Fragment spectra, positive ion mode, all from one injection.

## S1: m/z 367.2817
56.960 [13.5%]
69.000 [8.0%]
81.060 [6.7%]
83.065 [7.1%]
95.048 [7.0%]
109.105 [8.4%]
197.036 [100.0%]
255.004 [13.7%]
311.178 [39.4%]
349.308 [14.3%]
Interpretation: Ion formula probably C20H40NaO4+. tR 17.8 min.

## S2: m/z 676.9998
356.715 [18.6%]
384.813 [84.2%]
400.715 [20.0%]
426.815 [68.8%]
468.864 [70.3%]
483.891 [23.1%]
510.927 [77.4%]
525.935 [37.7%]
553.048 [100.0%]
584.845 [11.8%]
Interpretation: Likely inorganic or metal-containing ion. tR 17.8 min.

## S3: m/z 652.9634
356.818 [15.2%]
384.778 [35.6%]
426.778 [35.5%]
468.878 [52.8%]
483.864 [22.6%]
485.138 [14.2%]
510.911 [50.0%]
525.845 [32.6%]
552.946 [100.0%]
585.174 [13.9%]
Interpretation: Likely inorganic or metal-containing ion. tR 17.8 min.

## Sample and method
Species: Homo sapiens
MS platform: Orbitrap Eclipse
Study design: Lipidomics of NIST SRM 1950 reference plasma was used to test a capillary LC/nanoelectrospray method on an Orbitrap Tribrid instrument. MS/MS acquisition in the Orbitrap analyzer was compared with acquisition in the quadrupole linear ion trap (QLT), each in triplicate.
Method: MS/MS in quadrupole linear ion trap
Material: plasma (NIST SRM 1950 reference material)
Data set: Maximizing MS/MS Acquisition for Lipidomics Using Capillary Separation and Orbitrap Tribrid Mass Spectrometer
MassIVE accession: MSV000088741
